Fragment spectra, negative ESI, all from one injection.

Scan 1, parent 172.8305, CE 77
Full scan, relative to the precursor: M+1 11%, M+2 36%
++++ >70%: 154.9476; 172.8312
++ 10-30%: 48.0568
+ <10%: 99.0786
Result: Reads as inorganic or metal-containing ion. A better scan would help confirm this. Eluted at 253 s.

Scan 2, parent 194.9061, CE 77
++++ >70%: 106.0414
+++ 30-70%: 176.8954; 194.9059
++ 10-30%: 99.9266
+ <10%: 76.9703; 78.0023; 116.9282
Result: Reads as inorganic or metal-containing ion. The spectrum may be mixed. Eluted at 255 s.

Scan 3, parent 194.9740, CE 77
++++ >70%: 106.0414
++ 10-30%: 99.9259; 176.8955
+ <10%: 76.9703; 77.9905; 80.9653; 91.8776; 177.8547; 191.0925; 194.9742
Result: Reads as inorganic or metal-containing ion. A better scan would help confirm this. The spectrum may be mixed. Eluted at 252 s.

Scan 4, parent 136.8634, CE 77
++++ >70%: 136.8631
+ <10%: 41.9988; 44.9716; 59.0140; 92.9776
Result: Reads as inorganic or metal-containing ion. A better scan would help confirm this. The spectrum may be mixed. Eluted at 255 s.

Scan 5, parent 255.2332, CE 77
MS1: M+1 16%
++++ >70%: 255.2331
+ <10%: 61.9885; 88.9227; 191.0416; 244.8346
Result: Composition C16H31O2-; not identified further. Eluted at 255 s.

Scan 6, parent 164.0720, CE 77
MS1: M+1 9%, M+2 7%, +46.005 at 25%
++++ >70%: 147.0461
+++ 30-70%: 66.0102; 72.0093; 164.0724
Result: Ion C9H10NO2-, likely [M-H]- of C9H11NO2; structure open. Eluted at 253 s.
Fragment ions: 164.0724 C9H10NO2- precursor; 147.0461 C9H7O2- (NH3 lost); 72.0093 C2H2NO2- (C7H8 lost)
Chance of each structure for C9H11NO2 [M-H]-: Phenylalanine, NC(Cc1ccccc1)C(=O)O: 0.36; something else: 0.64

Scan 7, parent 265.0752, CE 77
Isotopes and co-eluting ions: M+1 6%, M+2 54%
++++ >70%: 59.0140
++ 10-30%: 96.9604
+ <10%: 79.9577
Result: Ion C10H17O6S-, likely [M-H]- of C10H18O6S; structure open. A better scan would help confirm this. Eluted at 255 s.
Fragment ions: 96.9604 HO4S- (C10H16O2 lost); 59.0140 C2H3O2-

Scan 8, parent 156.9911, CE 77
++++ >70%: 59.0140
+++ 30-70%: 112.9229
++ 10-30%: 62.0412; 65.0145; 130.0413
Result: Losses from the precursor: H3PO4 to 59.0140. The spectrum may be mixed. Eluted at 255 s.

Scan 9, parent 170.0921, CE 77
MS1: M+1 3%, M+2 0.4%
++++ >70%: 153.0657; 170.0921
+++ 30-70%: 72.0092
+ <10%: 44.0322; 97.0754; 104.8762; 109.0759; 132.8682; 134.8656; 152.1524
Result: Losses from the precursor: NH3 to 153.0657. Eluted at 253 s.

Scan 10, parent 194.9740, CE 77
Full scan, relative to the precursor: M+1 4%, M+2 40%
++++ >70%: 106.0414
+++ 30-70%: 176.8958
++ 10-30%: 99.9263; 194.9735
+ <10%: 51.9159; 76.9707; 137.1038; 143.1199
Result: Reads as inorganic or metal-containing ion. A better scan would help confirm this. Eluted at 256 s.

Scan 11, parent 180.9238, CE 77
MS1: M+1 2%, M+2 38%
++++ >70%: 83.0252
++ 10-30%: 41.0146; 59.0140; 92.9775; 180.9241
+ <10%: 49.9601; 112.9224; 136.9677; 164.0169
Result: Unknown. Eluted at 255 s.

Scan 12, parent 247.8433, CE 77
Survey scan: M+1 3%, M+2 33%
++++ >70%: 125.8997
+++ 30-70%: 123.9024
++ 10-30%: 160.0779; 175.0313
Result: Reads as inorganic or metal-containing ion. Eluted at 255 s.

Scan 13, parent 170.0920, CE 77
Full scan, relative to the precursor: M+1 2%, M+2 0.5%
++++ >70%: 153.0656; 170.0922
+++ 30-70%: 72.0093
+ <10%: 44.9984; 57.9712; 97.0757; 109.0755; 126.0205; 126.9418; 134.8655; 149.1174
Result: Losses from the precursor: NH3 to 153.0656. Eluted at 256 s.

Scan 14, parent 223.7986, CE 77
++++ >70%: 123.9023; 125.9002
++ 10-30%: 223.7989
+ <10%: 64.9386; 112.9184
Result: Reads as inorganic or metal-containing ion. Eluted at 257 s.

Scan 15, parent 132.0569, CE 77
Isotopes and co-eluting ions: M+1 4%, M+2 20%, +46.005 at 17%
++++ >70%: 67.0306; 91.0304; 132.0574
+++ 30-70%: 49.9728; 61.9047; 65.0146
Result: Ion C7H6N3-, likely [M-H]- of C7H7N3; structure open. Eluted at 254 s.
Fragment ions: 132.0574 C7H6N3- precursor; 91.0304 C5H3N2- (C2H3N lost); 67.0306 C3H3N2- (C4H3N lost); 65.0146 C3HN2- (C4H5N lost)
Chance of each structure for C7H7N3 [M-H]-: 2-(1H-pyrrol-2-yl)-1H-imidazole, c1c[nH]c(-c2ncc[nH]2)c1: 0.14; 2-pyrrol-1-yl-1H-imidazole, c1ccn(-c2ncc[nH]2)c1: 0.04; 4-(1H-imidazol-5-yl)but-3-enenitrile, N#CCC=Cc1cnc[nH]1: 0.04; something else: 0.78

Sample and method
Instrument: Thermo Orbitrap Exploris 240
Run type: pooled QC
This injection: material: Bacterial cells
Data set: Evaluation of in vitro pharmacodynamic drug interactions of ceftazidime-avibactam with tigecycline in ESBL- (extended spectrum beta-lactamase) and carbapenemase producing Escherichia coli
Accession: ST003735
